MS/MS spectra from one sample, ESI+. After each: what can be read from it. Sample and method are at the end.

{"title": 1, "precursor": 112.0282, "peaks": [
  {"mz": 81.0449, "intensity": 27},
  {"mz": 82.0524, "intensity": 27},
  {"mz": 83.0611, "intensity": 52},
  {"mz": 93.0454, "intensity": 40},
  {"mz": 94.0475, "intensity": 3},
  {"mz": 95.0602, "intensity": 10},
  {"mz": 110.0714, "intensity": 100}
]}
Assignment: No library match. Formula: undetermined. Observed at 0.2 min.

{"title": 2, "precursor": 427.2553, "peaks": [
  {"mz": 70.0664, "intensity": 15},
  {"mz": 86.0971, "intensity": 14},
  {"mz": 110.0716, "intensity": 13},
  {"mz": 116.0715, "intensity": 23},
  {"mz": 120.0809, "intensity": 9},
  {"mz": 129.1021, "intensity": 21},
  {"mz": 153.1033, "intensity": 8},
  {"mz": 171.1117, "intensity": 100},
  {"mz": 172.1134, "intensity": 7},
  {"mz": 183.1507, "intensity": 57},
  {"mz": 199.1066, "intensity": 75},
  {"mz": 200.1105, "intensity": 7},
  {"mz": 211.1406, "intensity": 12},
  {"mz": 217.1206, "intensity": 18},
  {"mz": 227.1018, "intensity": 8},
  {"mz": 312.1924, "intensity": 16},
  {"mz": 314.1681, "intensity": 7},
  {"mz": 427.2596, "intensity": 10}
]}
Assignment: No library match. Formula: undetermined. Small ions: 129.1021 C6H13N2O+, 120.0809 C8H10N+, 110.0716 C5H8N3+, 86.0971 C5H12N+. Observed at 3.2 min.

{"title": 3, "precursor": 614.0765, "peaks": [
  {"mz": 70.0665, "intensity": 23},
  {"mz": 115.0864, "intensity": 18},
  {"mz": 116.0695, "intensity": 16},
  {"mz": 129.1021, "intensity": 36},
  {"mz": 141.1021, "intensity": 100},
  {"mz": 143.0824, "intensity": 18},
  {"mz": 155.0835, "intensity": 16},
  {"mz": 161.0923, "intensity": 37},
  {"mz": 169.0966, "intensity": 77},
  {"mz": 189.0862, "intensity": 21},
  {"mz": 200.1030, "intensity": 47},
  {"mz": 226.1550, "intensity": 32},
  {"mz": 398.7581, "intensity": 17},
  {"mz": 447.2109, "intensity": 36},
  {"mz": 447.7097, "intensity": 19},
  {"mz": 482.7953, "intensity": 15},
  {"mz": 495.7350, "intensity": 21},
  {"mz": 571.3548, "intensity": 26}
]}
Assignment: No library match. Formula: undetermined. Small ions: 161.0923 C6H13N2O3+, 141.1021 C7H13N2O+, 129.1021 C6H13N2O+, 115.0864 C5H11N2O+. Observed at 3.3 min.

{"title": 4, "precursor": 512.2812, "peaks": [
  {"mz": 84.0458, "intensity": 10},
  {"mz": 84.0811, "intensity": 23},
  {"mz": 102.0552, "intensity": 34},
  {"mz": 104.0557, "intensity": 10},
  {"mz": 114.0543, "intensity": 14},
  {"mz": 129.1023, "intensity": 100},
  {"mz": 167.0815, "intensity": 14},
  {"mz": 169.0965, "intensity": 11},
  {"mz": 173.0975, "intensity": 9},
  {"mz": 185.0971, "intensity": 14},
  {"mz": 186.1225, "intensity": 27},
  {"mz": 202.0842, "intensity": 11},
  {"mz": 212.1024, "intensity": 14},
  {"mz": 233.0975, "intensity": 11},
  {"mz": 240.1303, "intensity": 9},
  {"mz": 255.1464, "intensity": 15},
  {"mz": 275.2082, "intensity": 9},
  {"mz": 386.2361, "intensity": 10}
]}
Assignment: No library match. Formula: undetermined. Small ions: 167.0815 C8H11N2O2+, 129.1023 C6H13N2O+, 102.0552 C4H8NO2+, 84.0811 C5H10N+. Observed at 3.3 min.

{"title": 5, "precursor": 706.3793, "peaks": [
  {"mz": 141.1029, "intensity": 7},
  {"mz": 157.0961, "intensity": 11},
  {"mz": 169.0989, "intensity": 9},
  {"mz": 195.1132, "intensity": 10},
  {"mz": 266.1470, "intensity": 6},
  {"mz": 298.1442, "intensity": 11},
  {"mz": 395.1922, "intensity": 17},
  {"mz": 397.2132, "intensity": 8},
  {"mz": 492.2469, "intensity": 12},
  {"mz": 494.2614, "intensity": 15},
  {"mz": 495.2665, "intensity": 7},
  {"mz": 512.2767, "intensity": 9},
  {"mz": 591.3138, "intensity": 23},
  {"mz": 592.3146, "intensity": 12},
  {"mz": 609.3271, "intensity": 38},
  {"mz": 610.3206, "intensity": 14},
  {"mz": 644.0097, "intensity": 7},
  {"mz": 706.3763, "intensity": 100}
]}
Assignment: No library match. Formula: undetermined. Small ions: 141.1029 C7H13N2O+. Observed at 3.4 min.

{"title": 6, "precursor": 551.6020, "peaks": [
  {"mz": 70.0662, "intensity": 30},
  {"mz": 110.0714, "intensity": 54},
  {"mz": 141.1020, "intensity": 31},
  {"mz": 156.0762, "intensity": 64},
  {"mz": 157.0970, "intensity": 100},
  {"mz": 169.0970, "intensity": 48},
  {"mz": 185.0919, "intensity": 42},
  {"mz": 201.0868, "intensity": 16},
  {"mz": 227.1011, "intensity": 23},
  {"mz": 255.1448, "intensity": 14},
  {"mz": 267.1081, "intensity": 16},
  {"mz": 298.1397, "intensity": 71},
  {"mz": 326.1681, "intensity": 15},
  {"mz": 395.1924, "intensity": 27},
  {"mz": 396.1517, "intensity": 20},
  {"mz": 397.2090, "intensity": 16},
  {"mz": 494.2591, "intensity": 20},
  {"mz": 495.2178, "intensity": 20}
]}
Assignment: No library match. Formula: undetermined. Small ions: 156.0762 C6H10N3O2+, 110.0714 C5H8N3+. Observed at 3.4 min.

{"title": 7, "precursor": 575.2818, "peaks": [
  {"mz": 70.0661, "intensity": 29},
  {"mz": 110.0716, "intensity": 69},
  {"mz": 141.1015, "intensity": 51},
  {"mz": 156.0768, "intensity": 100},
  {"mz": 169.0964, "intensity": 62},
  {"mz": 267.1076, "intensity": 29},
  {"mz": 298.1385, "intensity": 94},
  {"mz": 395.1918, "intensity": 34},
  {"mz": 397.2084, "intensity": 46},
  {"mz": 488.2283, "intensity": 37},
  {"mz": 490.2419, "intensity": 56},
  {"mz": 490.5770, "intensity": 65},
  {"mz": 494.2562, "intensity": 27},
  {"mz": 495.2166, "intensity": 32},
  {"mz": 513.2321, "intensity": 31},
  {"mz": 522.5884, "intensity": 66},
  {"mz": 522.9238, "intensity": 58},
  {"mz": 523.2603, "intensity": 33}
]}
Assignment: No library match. Formula: undetermined. Small ions: 156.0768 C6H10N3O2+, 110.0716 C5H8N3+. Observed at 3.4 min.

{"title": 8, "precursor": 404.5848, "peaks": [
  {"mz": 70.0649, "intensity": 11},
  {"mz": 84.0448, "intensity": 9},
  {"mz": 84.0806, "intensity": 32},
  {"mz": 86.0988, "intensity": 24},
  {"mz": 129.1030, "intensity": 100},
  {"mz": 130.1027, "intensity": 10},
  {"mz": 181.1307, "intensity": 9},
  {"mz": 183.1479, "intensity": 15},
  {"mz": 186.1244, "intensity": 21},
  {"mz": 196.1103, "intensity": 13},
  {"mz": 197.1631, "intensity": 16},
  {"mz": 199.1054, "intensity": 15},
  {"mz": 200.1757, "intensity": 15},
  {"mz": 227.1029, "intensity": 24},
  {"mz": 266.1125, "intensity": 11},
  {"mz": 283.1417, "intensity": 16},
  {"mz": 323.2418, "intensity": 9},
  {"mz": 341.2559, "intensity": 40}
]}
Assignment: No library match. Formula: undetermined. Small ions: 129.1030 C6H13N2O+, 84.0806 C5H10N+, 84.0448 C4H6NO+, 70.0649 C4H8N+. Observed at 3.6 min.

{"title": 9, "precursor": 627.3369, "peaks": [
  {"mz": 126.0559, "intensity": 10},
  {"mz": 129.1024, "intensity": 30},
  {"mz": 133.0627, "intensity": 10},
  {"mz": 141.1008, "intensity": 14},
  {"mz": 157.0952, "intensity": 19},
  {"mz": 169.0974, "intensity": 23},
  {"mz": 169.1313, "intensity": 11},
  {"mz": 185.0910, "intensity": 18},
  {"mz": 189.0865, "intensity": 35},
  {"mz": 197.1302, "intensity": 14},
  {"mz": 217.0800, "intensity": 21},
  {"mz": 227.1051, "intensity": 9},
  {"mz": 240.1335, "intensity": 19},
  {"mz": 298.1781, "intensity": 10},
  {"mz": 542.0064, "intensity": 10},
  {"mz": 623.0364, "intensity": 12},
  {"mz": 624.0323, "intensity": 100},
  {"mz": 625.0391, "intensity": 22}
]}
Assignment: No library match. Formula: undetermined. Small ions: 169.0974 C8H13N2O2+, 129.1024 C6H13N2O+. Observed at 3.7 min.

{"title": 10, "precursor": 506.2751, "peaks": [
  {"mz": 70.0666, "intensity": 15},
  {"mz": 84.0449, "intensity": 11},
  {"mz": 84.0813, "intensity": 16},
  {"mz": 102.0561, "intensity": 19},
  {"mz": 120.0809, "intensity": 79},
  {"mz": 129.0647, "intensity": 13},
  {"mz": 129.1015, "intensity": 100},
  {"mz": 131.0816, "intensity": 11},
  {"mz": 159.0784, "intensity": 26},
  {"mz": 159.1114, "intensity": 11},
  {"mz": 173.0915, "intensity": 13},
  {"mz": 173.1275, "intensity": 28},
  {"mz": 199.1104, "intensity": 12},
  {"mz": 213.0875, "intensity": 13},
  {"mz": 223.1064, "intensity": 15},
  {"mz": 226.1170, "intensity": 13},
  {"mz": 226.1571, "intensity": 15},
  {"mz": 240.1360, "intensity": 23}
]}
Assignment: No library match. Formula: undetermined. Small ions: 131.0816 C5H11N2O2+, 120.0809 C8H10N+, 84.0813 C5H10N+, 84.0449 C4H6NO+. Observed at 3.7 min.

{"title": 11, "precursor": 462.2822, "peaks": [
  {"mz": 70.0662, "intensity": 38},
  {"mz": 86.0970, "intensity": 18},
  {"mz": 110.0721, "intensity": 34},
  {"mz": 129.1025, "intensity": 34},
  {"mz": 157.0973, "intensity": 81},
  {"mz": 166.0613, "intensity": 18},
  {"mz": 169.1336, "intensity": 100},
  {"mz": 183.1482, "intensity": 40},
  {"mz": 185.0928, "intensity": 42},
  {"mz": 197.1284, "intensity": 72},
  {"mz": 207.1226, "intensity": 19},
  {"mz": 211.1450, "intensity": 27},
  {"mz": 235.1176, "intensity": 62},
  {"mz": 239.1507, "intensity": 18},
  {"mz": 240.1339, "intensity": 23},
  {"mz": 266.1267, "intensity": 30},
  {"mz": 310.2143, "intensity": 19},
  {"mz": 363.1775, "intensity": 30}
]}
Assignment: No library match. Formula: undetermined. Small ions: 169.1336 C9H17N2O+, 157.0973 C7H13N2O2+, 129.1025 C6H13N2O+, 86.0970 C5H12N+. Observed at 3.7 min.

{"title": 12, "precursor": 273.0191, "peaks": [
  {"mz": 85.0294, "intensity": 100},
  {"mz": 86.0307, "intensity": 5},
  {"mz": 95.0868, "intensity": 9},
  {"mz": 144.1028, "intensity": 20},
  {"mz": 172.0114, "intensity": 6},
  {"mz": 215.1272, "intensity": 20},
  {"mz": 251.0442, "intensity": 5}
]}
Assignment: [M+Na]+ of C12H10O4S, probably Bisphenol S, O=S(=O)(c1ccc(O)cc1)c1ccc(O)cc1. Likely class: Benzene and substituted derivatives. This ion alone may not settle the call. Observed at 4.0 min.
Assigned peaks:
- 85.0294: C4H5O2+

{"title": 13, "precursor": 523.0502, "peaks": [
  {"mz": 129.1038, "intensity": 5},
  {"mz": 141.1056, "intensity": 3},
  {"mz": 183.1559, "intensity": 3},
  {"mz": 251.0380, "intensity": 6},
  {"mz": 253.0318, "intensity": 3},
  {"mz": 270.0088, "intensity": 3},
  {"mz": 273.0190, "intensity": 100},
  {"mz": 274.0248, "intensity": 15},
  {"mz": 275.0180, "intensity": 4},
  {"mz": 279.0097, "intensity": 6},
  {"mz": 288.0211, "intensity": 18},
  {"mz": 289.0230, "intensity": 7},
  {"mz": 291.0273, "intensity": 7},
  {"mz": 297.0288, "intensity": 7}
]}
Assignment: [2M+Na]+ of C12H10O4S, probably Bisphenol S, O=S(=O)(c1ccc(O)cc1)c1ccc(O)cc1. Likely class: Benzene and substituted derivatives. This ion alone may not settle the call. Observed at 4.1 min.
Assigned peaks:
- 279.0097: C14H8NaO3S+

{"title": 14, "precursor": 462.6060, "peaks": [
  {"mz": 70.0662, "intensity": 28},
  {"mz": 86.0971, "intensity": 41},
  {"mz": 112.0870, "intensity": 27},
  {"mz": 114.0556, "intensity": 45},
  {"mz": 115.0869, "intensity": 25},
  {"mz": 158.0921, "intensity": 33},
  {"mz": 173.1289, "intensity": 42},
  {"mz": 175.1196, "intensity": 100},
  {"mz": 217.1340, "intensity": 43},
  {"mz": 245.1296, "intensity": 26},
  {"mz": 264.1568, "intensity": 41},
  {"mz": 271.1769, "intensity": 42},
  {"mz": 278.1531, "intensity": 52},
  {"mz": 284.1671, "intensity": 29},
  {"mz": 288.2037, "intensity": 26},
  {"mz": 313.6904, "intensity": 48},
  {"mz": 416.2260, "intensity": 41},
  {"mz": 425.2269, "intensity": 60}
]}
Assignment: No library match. Formula: undetermined. Small ions: 173.1289 C8H17N2O2+, 158.0921 C6H12N3O2+, 115.0869 C5H11N2O+, 114.0556 C5H8NO2+, 112.0870 C5H10N3+, 86.0971 C5H12N+. Observed at 4.1 min.

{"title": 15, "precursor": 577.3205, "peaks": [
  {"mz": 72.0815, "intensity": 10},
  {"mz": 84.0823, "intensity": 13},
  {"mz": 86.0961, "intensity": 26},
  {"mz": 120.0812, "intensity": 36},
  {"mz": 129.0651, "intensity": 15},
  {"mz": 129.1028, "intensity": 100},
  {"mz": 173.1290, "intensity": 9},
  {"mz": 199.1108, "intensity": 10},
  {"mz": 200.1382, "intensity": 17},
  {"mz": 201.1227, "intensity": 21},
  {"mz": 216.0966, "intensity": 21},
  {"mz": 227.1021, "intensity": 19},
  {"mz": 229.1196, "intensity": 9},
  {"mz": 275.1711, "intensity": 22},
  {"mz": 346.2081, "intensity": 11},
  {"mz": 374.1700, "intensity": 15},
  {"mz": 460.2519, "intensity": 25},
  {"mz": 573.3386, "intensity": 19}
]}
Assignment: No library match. Tentative formulas, best first: C24H45N6O10+, score 0.12. Small ions: 173.1290 C8H17N2O2+, 129.1028 C6H13N2O+, 120.0812 C8H10N+, 86.0961 C5H12N+, 72.0815 C4H10N+. Observed at 4.1 min.

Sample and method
Source given for the study: food metagenome
Instrument: maXis
Extract: ethanol-water (19:1)
Setting: solid material, frozen
Method: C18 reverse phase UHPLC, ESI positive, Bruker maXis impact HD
Material: Lamb_shoulder_chop_cooked_NS_as_to_fat_eaten
Dataset: GFOP - Food - Beverage - Data set 1
